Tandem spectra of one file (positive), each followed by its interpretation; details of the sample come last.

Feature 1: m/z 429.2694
strong (>30%): 89.060 [C4H9O2+] 99.044 [C5H7O2+] 103.076 [C5H11O2+] 114.092 123.081 [C8H11O+] 133.065 [C9H9O+] 133.086 [C6H13O3+] 155.070 158.118
medium (5-30%): 83.087 [C6H11+] 87.045 [C4H7O2+] 104.080 111.046 [C6H7O2+] 124.085 134.070 134.091 147.101 [C7H15O3+] 149.073 161.083 [C7H13O4+] 173.081 177.113 [C8H17O4+] 193.100 [C15H13+] 217.110 219.080 222.145 236.080 315.149 401.225
Annotation: Ion C19H41O10+, likely [M+H]+ of C19H40O10; structure open. RT 276 s.
Ranked candidates for C19H40O10 [M+H]+: nonaethylene glycol monomethyl ether, COCCOCCOCCOCCOCCOCCOCCOCCOCCO (16%); not listed (84%)

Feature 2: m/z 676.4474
strong (>30%): 89.060 [C4H9O2+] 103.076 [C5H11O2+] 133.086 [C6H13O3+] 147.102 [C7H15O3+] 149.071
medium (5-30%): 87.045 [C4H7O2+] 104.079 107.071 [C4H11O3+] 123.092 155.070 177.112 [C8H17O4+] 187.097 [C9H15O4+] 193.097 217.107 [C10H17O5+] 219.076 255.134 365.172 [C23H25O4+]
weak (<5%): 90.063 111.044 [C6H7O2+] 117.091 [C6H13O2+] 131.071 134.089 148.105 150.076 158.119 173.081 259.108 323.120
Annotation: Ion C31H66NO14+, likely [M+NH4]+ of C31H62O14; structure open. RT 271 s.

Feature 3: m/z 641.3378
strong (>30%): 641.336 [C29H53O15+ precursor]
weak (<5%): 89.060 [C4H9O2+] 103.076 [C5H11O2+] 111.046 [C6H7O2+] 123.092 129.056 [C6H9O3+] 133.087 [C6H13O3+] 149.071 155.070 173.081 217.107 [C10H17O5+] 259.113 [C19H15O+] 433.248 [C21H37O9+]
Annotation: Ion formula probably C29H53O15+. RT 299 s.
Ranked candidates for C29H52O15 [M+H]+: C=CC(=O)OCCOCCOCCOCCOCCOCCOCCOCCOCCOCCOC(=O)CCCCC(=O)O (30%); not listed (70%)

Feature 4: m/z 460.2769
strong (>30%): 103.076 [C5H11O2+] 147.102 [C7H15O3+]
medium (5-30%): 104.079 135.047 147.047 181.071 [C6H13O6+] 207.087 [C8H15O6+] 251.113 [C10H19O7+]
weak (<5%): 87.044 89.060 95.016 109.032 115.076 148.105 155.070 159.103 163.060 167.055 191.076 208.088 263.113
Annotation: Ion formula probably C19H42NO11+. The call may need more than this one scan. RT 300 s.
Ranked candidates for C19H38O11 [M+NH4]+: O=C(O)CCOCCOCCOCCOCCOCCOCCOCCOCCO (7%); COC(=O)COCCOCCOCCOCCOCCOCCOCCOCCO (5%); not listed (88%)

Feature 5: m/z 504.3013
strong (>30%): 103.076 [C5H11O2+]
medium (5-30%): 104.079 147.047 147.101 [C7H15O3+] 181.071 [C6H13O6+] 207.087 [C8H15O6+] 251.113
weak (<5%): 87.045 95.016 115.075 135.047 159.102 163.060 167.055 191.073 208.087 263.113
Annotation: Ion formula probably C27H42N3O6+. The call may need more than this one scan. RT 297 s.

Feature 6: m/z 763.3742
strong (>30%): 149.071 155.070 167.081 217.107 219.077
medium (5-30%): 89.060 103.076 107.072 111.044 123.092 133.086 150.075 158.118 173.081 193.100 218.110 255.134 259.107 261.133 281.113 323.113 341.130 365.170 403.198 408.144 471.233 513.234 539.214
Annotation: By mass alone: 89.060 C4H9O2+. Possible markers: 89.060 (polyethylene glycol unit). RT 277 s.

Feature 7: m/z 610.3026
strong (>30%): 99.044 [C5H7O2+] 155.070 173.081 217.107 [C10H17O5+] 433.206 [C20H33O10+]
medium (5-30%): 89.060 [C4H9O2+] 100.048 101.060 [C5H9O2+] 103.076 [C5H11O2+] 111.044 [C6H7O2+] 123.092 129.055 [C6H9O3+] 149.071 156.074 161.081 [C7H13O4+] 218.110 261.133 [C12H21O6+] 271.155 [C14H23O5+] 315.143 [C15H23O7+] 389.181 [C18H29O9+] 401.180 [C19H29O9+] 434.210 445.197
weak (<5%): 83.050 [C5H7O+] 87.045 133.086 199.096 297.134 [C15H21O6+]
Annotation: Ion C27H48NO14+, likely [M+NH4]+ of C27H44O14; structure open. RT 263 s.

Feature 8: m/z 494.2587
strong (>30%): 155.070 173.081 433.206 [C20H33O10+ loss of C2H7NO]
medium (5-30%): 83.050 [C5H7O+] 89.060 [C4H9O2+] 103.076 [C5H11O2+] 111.044 [C6H7O2+] 114.092 129.055 [C6H9O3+] 149.071 156.074 215.118 217.107 [C10H17O5+] 261.133 [C12H21O6+] 389.180 [C18H29O9+] 434.211 477.232 [C22H37O11+ loss of NH3]
weak (<5%): 123.092 127.075 [C7H11O2+] 158.118 [C8H16NO2+] 185.081 193.097 199.096 [C10H15O4+] 203.091 218.110 219.174 233.128 478.237
Annotation: Ion formula probably C22H40NO11+. RT 265 s.

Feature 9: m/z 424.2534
strong (>30%): 129.091 [C7H13O2+] 217.107 [C10H17O5+]
medium (5-30%): 111.044 [C6H7O2+] 130.094 155.070 173.081 191.128 [C9H19O4+] 218.110 261.133 [C12H21O6+]
weak (<5%): 85.065 [C5H9O+] 89.060 103.076 129.055 156.074 174.084 199.096 345.190
Annotation: Ion C19H38NO9+, likely [M+NH4]+ of C19H34O9; structure open. RT 262 s.

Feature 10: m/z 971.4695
strong (>30%): 155.070 217.107 [C10H17O5+]
medium (5-30%): 83.050 [C5H7O+] 111.044 [C6H7O2+] 156.074 173.081 261.133 [C12H21O6+] 389.180 433.207 649.306 [C30H49O15+]
weak (<5%): 101.060 127.075 [C7H11O2+] 129.055 [C6H9O3+] 174.084 199.096 218.110 434.210 477.232 650.309 865.406
Annotation: Ion formula probably C44H75O23+. Another ion of the same compound would help confirm this. RT 286 s.

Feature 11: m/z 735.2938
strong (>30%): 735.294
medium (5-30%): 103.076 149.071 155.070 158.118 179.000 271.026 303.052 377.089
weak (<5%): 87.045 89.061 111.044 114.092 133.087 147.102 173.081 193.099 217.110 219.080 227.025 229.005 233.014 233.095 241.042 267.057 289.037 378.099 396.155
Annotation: By mass alone: 89.061 C4H9O2+, 87.045 C4H7O2+. Possible markers: 89.061 (polyethylene glycol unit). RT 281 s.

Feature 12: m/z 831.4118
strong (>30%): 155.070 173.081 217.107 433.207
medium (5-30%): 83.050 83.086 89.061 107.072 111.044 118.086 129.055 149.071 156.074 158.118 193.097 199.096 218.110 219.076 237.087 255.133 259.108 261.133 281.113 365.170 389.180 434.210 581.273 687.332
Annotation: By mass alone: 118.086 C5H12NO2+, 89.061 C4H9O2+, 83.086 C6H11+. RT 288 s.

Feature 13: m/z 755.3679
strong (>30%): 155.070 173.081 217.107 [C10H17O5+] 433.207 [C20H33O10+]
medium (5-30%): 111.044 [C6H7O2+] 129.055 [C6H9O3+] 156.074 261.133 [C12H21O6+] 389.180 [C18H29O9+] 434.210 649.307 [C30H49O15+]
weak (<5%): 83.050 [C5H7O+] 89.060 101.060 103.076 [C5H11O2+] 113.060 127.076 174.084 199.097 218.110 219.076 345.154 477.232 650.309
Annotation: Ion C34H59O18+, likely [M+H]+ of C34H58O18; structure open. RT 287 s.

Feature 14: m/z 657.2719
strong (>30%): 657.272 [C29H46NaO15+ precursor]
medium (5-30%): 111.046 [C6H7O2+] 149.071 155.070 217.107 342.116 473.200
weak (<5%): 89.061 [C4H9O2+] 101.061 [C5H9O2+] 103.076 [C5H11O2+] 114.093 129.056 [C6H9O3+] 133.088 [C6H13O3+] 158.120 173.081 185.083 [C9H13O4+] 187.099 [C9H15O4+] 191.062 192.079 193.097 218.113 219.076 259.111 365.174 423.168 433.212 [C20H33O10+] 474.210 601.248
Annotation: Ion C29H46NaO15+, likely [M+Na]+ of C29H46O15; structure open. Another ion of the same compound would help confirm this. RT 270 s.

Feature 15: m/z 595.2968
strong (>30%): 101.060 [C5H9O2+] 155.070 217.107 [C10H17O5+]
medium (5-30%): 83.050 [C5H7O+] 99.044 [C5H7O2+] 111.044 [C6H7O2+] 123.092 129.055 [C6H9O3+] 149.071 156.074 173.081 218.110 261.133 [C12H21O6+] 317.159 [C15H25O7+] 389.180 [C18H29O9+] 433.206 [C20H33O10+] 434.210 453.210
weak (<5%): 89.060 102.063 127.076 163.097 [C7H15O4+] 174.084 199.096 293.137 331.126 337.127 497.201 [C24H33O11+ loss of C3H14O3]
Annotation: Ion C27H47O14+, likely [M+H]+ of C27H46O14; structure open. RT 266 s.

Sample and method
Source: Homo sapiens
MS platform: Q Exactive
Study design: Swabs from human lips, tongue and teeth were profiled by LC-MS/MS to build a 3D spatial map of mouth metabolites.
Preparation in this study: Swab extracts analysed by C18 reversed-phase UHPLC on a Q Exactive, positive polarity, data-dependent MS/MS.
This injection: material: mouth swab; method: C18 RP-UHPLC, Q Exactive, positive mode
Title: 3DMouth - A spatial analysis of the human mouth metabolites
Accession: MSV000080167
